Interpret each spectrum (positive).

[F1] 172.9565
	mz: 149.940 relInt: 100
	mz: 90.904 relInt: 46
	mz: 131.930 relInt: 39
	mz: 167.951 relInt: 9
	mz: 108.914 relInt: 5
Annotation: Likely inorganic or metal-containing ion. Confidence 0.80. Elutes at 1.2 min.

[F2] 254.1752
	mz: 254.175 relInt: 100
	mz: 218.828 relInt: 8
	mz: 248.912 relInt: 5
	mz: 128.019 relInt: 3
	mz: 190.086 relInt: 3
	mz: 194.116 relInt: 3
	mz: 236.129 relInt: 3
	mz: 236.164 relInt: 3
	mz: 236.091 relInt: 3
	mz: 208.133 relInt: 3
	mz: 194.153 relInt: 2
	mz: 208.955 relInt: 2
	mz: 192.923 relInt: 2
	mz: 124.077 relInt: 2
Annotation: Best ion formula, uncertain: C14H24NO3+. This scan alone may not settle the call. Elutes at 1.2 min.

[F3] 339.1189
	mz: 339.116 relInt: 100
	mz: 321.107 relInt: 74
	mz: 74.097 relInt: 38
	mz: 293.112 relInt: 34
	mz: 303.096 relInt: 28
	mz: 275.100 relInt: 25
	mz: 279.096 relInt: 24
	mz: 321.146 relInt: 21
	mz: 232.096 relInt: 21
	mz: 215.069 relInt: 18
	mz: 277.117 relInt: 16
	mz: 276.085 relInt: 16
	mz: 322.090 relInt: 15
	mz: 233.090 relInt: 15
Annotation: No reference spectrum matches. Formula: undetermined. Fragments with one fitting formula: 74.097 C4H12N+. Elutes at 1.2 min.

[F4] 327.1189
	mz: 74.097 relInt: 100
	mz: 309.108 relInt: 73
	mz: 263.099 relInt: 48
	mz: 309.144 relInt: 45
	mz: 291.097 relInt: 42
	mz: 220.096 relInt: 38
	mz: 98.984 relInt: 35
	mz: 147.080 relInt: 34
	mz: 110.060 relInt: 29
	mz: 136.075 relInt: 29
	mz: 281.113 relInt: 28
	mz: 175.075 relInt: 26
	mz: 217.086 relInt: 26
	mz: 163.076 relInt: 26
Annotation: Best ion formula, uncertain: C14H19N2O7+. Confidence 0.72. Elutes at 1.2 min.
Candidates for C14H18N2O7 [M+H]+, with the chance of each: Humilixanthin, O=C(O)C1=CC(=CC=NC(CCCO)C(=O)O)CC(C(=O)O)N1, p=17% | none of these, p=83%
Annotated peaks: 74.097 C4H12N+ | 110.060 C6H8NO+ | 147.080 C10H11O+ (C4H8N2O6 lost) | 163.076 C10H11O2+ (C4H8N2O5 lost) | 175.075 C11H11O2+ (C3H8N2O5 lost) | 217.086 C13H13O3+ (CH6N2O4 lost) | 281.113 C13H17N2O5+ (CH2O2 lost) | 309.108 C14H17N2O6+ (H2O lost)

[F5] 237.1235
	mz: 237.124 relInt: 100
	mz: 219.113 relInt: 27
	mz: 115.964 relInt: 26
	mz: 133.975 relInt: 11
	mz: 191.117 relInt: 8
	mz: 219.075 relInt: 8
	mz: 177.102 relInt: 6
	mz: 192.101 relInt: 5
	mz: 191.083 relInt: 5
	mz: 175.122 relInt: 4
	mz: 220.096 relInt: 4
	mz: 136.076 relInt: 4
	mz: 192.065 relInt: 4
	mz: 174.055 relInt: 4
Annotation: The ion is C12H17N2O3+. Elutes at 1.2 min.

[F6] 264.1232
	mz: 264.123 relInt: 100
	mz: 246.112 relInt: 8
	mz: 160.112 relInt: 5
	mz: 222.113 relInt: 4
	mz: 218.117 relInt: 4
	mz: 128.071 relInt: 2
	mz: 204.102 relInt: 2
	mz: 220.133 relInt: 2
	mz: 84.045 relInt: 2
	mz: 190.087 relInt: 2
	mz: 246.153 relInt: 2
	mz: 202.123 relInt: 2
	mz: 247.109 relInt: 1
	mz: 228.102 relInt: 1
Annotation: C14H18NO4+; most likely C14H17NO4 as [M+H]+. No structure assigned. Confidence 0.75. Elutes at 1.2 min.
Annotated peaks: 84.045 C4H6NO+ (C10H12O3 lost) | 128.071 C6H10NO2+ (C8H8O2 lost) | 160.112 C11H14N+ (C3H4O4 lost) | 190.087 C11H12NO2+ (C3H6O2 lost) | 202.123 C13H16NO+ (CH2O3 lost) | 204.102 C12H14NO2+ (C2H4O2 lost) | 218.117 C13H16NO2+ (CH2O2 lost) | 220.133 C13H18NO2+ (CO2 lost) | 222.113 C12H16NO3+ (C2H2O lost) | 228.102 C14H14NO2+ (2 H2O lost) | 264.123 C14H18NO4+ (precursor)

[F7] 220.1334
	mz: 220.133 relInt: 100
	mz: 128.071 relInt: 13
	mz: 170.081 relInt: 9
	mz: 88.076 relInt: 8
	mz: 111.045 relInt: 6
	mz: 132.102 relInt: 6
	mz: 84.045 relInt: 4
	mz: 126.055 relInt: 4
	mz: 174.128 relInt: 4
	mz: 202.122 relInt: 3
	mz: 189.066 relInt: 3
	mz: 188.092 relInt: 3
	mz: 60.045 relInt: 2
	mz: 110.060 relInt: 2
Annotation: C13H18NO2+; most likely C13H17NO2 as [M+H]+. No structure assigned. Confidence 0.78. Elutes at 1.2 min.
Annotated peaks: 60.045 C2H6NO+ (C11H12O lost) | 84.045 C4H6NO+ (C9H12O lost) | 88.076 C4H10NO+ (C9H8O lost) | 110.060 C6H8NO+ (C7H10O lost) | 111.045 C6H7O2+ (C7H11N lost) | 126.055 C6H8NO2+ (C7H10 lost) | 128.071 C6H10NO2+ (C7H8 lost) | 132.102 C6H14NO2+ (C7H4 lost) | 174.128 C12H16N+ (CH2O2 lost) | 202.122 C13H16NO+ (H2O lost) | 220.133 C13H18NO2+ (precursor)

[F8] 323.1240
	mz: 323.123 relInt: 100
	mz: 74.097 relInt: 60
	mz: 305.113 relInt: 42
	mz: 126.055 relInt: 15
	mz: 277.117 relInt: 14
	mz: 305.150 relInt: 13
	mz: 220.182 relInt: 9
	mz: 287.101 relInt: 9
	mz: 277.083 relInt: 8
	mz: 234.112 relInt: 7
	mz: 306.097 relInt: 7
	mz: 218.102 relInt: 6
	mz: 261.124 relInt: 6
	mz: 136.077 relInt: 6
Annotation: Best ion formula, uncertain: C15H19N2O6+. Confidence 0.55. Elutes at 1.2 min.
Annotated peaks: 74.097 C4H12N+ | 126.055 C6H8NO2+ (C9H11NO4 lost) | 136.077 C8H10NO+ (C7H9NO5 lost) | 234.112 C13H16NO3+ (C2H3NO3 lost) | 261.124 C14H17N2O3+ (CH2O3 lost) | 277.083 C13H13N2O5+ (C2H6O lost) | 305.113 C15H17N2O5+ (H2O lost) | 323.123 C15H19N2O6+ (precursor)

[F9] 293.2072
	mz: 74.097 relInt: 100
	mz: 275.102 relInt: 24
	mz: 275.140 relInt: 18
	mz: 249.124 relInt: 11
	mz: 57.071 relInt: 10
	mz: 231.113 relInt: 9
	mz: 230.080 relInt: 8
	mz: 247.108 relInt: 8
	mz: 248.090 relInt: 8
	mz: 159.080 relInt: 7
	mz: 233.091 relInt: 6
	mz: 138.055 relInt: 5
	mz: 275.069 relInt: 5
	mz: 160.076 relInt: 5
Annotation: Best ion formula, uncertain: C13H29N2O5+. Another ion of the same compound would help confirm this. Confidence 0.73. Elutes at 1.3 min.
Annotated peaks: 57.071 C4H9+ | 74.097 C4H12N+ | 138.055 C7H8NO2+ (C6H21NO3 lost) | 159.080 C11H11O+ (C2H18N2O4 lost) | 160.076 C10H10NO+ (C3H19NO4 lost)

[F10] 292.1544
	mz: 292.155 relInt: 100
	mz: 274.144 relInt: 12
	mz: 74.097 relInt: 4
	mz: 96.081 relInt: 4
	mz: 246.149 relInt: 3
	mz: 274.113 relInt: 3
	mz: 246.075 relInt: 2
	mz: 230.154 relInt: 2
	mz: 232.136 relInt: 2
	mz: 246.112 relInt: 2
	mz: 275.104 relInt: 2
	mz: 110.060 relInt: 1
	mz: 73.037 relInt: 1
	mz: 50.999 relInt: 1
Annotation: C16H22NO4+; most likely C16H21NO4 as [M+H]+. No structure assigned. Confidence 0.87. Elutes at 1.3 min.
Candidates for C16H21NO4 [M+H]+, with the chance of each: O=C1CC2CC3C(=O)C4(O)N5CCCC13C4(C2)C(O)CC5, p=17% | O=C1C=C2C(O)(CCCN3CCC4=CCC(O)CC423)CO1, p=12% | none of these, p=71%
Annotated peaks: 74.097 C4H12N+ | 96.081 C6H10N+ (C10H12O4 lost) | 110.060 C6H8NO+ (C10H14O3 lost) | 230.154 C15H20NO+ (CH2O3 lost) | 246.112 C14H16NO3+ (C2H6O lost) | 246.149 C15H20NO2+ (CH2O2 lost) | 274.144 C16H20NO3+ (H2O lost) | 292.155 C16H22NO4+ (precursor)

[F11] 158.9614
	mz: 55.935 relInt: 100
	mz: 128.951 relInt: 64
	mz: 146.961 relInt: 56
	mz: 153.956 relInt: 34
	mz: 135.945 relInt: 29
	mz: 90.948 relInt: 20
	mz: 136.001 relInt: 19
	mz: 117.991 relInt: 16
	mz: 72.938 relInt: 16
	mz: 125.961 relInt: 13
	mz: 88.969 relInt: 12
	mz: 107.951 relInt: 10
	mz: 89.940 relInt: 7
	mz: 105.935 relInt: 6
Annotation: Likely inorganic or metal-containing ion. Confidence 0.80. Elutes at 1.3 min.

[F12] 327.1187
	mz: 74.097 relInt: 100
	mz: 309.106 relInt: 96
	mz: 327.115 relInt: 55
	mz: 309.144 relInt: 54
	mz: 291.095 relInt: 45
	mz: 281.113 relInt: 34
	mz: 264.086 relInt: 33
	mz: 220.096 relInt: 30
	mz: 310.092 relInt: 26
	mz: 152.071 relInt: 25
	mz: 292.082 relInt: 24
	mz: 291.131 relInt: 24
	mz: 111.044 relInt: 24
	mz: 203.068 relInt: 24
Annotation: Best ion formula, uncertain: C14H19N2O7+. Confidence 0.67. Elutes at 1.3 min.
Annotated peaks: 74.097 C4H12N+ | 111.044 C6H7O2+ | 152.071 C8H10NO2+ (C6H9NO5 lost) | 220.096 C12H14NO3+ (C2H5NO4 lost) | 281.113 C13H17N2O5+ (CH2O2 lost) | 292.082 C14H14NO6+ (H2O + NH3 lost) | 310.092 C14H16NO7+ (NH3 lost)

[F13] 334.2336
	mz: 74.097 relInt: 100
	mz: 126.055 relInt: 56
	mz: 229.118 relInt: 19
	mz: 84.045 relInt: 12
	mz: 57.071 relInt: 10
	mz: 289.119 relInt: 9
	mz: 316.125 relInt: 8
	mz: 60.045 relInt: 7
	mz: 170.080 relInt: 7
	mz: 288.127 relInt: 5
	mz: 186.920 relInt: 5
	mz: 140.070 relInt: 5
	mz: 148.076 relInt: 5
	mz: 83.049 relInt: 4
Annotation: Best ion formula, uncertain: C15H32N3O5+. Another ion of the same compound would help confirm this. Confidence 0.80. Elutes at 1.3 min.
Annotated peaks: 57.071 C4H9+ | 60.045 C2H6NO+ | 74.097 C4H12N+ | 83.049 C5H7O+ | 84.045 C4H6NO+ | 126.055 C6H8NO2+ | 140.070 C7H10NO2+ (C8H22N2O3 lost) | 148.076 C9H10NO+ (C6H22N2O4 lost)

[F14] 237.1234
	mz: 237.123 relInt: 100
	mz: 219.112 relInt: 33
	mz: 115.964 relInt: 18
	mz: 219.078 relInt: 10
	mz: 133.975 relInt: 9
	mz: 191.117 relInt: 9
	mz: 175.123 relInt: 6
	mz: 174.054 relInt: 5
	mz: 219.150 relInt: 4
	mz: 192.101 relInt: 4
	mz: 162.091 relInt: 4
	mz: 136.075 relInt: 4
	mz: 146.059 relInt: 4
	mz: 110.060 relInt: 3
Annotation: The ion is C12H17N2O3+. This scan alone may not settle the call. Elutes at 1.3 min.

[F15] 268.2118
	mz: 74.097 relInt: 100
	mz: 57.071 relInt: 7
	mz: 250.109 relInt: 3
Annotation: Best ion formula, uncertain: C12H30NO5+. Confidence 0.58. Elutes at 1.3 min.
Annotated peaks: 57.071 C4H9+

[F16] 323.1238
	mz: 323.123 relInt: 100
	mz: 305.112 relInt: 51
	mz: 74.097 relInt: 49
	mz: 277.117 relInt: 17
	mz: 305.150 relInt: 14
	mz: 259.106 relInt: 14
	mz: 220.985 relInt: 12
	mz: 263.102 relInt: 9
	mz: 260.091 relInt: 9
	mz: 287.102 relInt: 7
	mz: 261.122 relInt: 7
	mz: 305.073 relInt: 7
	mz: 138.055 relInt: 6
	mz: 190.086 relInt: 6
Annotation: Best ion formula, uncertain: C15H19N2O6+. Elutes at 1.3 min.

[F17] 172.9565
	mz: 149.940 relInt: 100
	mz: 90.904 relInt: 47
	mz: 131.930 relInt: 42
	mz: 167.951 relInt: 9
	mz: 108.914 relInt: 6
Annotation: Likely inorganic or metal-containing ion. Confidence 0.80. Elutes at 1.3 min.

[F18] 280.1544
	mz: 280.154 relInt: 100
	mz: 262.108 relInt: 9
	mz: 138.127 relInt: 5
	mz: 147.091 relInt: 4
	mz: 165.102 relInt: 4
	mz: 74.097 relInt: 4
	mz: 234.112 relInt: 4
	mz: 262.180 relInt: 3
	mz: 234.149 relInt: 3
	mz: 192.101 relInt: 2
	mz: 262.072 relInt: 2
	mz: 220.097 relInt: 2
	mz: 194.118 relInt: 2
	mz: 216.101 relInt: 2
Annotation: Best ion formula, uncertain: C15H22NO4+. Elutes at 1.3 min.

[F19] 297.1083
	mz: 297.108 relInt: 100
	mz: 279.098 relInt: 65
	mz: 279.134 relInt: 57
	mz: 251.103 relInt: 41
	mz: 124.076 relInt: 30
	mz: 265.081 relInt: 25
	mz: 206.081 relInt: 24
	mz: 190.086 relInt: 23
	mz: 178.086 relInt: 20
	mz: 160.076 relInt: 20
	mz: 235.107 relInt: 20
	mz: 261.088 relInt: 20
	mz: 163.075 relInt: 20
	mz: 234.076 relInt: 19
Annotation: C13H17N2O6+; most likely C13H16N2O6 as [M+H]+. No structure assigned. Confidence 0.83. Elutes at 1.4 min.
Annotated peaks: 124.076 C7H10NO+ (C6H7NO5 lost) | 160.076 C10H10NO+ (C3H7NO5 lost) | 163.075 C10H11O2+ (C3H6N2O4 lost) | 178.086 C10H12NO2+ (C3H5NO4 lost) | 190.086 C11H12NO2+ (C2H5NO4 lost) | 206.081 C11H12NO3+ (C2H5NO3 lost) | 234.076 C12H12NO4+ (CH5NO2 lost) | 251.103 C12H15N2O4+ (CH2O2 lost) | 261.088 C13H13N2O4+ (2 H2O lost) | 279.098 C13H15N2O5+ (H2O lost) | 297.108 C13H17N2O6+ (precursor)

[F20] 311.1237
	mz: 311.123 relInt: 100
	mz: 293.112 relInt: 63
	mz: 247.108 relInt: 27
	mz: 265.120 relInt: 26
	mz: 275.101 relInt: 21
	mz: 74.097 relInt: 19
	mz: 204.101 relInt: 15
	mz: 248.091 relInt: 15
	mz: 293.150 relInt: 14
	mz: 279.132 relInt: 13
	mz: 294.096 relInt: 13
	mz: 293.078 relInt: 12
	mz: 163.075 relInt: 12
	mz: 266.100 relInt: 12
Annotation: C14H19N2O6+; most likely C14H18N2O6 as [M+H]+. No structure assigned. Elutes at 1.4 min.

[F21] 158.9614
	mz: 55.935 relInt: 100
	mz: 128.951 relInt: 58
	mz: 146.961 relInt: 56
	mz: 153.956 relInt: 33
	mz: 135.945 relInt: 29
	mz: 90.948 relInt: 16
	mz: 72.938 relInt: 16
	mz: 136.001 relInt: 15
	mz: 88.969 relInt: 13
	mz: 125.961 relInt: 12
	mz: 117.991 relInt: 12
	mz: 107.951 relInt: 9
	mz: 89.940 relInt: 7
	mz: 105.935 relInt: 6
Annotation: Likely inorganic or metal-containing ion. Confidence 0.80. Elutes at 1.4 min.

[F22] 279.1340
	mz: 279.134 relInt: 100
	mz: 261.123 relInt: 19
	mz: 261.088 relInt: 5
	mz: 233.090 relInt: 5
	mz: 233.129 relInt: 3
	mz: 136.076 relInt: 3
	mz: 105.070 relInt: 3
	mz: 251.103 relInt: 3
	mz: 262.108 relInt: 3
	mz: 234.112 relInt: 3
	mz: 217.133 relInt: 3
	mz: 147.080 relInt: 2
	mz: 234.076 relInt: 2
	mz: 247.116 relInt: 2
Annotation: C14H19N2O4+; most likely C14H18N2O4 as [M+H]+. No structure assigned. Elutes at 1.4 min.

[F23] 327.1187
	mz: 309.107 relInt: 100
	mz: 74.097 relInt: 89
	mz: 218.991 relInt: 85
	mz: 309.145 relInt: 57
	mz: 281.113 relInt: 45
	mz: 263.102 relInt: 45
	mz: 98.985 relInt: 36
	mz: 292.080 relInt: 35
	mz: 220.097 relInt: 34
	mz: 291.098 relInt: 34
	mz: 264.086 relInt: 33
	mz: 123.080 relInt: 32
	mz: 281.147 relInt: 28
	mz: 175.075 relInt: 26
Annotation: Best ion formula, uncertain: C14H19N2O7+. This scan alone may not settle the call. Confidence 0.77. Elutes at 1.4 min.
Candidates for C14H18N2O7 [M+H]+, with the chance of each: Humilixanthin, O=C(O)C1=CC(=CC=NC(CCCO)C(=O)O)CC(C(=O)O)N1, p=21% | none of these, p=79%
Annotated peaks: 74.097 C4H12N+ | 123.080 C8H11O+ | 175.075 C11H11O2+ (C3H8N2O5 lost) | 220.097 C12H14NO3+ (C2H5NO4 lost) | 264.086 C13H14NO5+ (CH5NO2 lost) | 291.098 C14H15N2O5+ (2 H2O lost)

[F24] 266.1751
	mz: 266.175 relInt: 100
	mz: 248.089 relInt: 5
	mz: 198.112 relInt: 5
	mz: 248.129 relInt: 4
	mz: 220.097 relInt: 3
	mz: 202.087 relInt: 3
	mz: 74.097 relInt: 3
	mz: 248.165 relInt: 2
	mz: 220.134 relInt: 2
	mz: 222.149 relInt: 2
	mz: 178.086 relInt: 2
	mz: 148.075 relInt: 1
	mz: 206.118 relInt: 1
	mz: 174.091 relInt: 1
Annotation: C15H24NO3+; most likely C15H23NO3 as [M+H]+. No structure assigned. Elutes at 1.4 min.

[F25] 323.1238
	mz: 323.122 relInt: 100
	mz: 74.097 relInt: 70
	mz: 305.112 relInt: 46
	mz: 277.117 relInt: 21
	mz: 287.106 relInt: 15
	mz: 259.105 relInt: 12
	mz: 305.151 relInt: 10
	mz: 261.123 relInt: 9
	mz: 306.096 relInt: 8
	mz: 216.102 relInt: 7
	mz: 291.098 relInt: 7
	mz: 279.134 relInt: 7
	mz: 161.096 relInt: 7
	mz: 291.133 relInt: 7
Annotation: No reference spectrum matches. Formula: undetermined. Elutes at 1.4 min.

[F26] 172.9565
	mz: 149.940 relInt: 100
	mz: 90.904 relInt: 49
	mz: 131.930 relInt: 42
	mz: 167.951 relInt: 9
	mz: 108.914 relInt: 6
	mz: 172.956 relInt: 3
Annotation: Likely inorganic or metal-containing ion. Confidence 0.80. Elutes at 1.4 min.

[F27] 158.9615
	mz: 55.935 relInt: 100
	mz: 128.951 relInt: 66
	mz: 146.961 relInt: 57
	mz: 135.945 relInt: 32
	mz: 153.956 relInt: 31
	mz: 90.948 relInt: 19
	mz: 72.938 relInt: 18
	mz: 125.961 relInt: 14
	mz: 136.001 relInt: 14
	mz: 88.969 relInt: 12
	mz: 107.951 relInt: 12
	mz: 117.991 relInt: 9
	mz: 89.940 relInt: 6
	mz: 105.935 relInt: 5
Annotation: Likely inorganic or metal-containing ion. Confidence 0.80. Elutes at 1.5 min.

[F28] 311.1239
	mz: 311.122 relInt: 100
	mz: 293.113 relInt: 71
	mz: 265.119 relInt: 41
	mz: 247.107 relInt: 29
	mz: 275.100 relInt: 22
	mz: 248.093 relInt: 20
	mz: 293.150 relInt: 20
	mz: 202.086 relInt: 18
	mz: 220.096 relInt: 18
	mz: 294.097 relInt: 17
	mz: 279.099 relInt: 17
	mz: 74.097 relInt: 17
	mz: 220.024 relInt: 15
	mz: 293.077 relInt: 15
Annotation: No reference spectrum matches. Formula: undetermined. Neutral losses: NH3 to 294.097, H2O to 293.113, CH4O to 279.099, CH2O2 to 265.119. Fragments with one fitting formula: 74.097 C4H12N+. Elutes at 1.5 min.

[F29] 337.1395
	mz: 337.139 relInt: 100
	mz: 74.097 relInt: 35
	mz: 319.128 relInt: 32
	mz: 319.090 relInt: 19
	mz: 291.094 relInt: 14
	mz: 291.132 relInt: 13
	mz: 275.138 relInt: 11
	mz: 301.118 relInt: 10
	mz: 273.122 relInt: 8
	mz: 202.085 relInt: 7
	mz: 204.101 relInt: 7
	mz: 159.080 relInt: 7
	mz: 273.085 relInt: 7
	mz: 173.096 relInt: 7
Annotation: Best ion formula, uncertain: C16H21N2O6+. This scan alone may not settle the call. Elutes at 1.5 min.

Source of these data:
Source given for the study: environmental samples
Instrument: Q Exactive
Study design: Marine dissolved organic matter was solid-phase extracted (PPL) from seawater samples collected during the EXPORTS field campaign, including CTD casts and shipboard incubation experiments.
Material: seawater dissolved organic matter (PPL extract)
Method: LC-MS/MS positive mode, Q Exactive
Setting: CTD cast seawater
Project: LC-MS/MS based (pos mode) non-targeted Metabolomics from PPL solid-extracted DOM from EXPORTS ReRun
Tags: dom, EXPORTS, Marine Metabolomics
Accession: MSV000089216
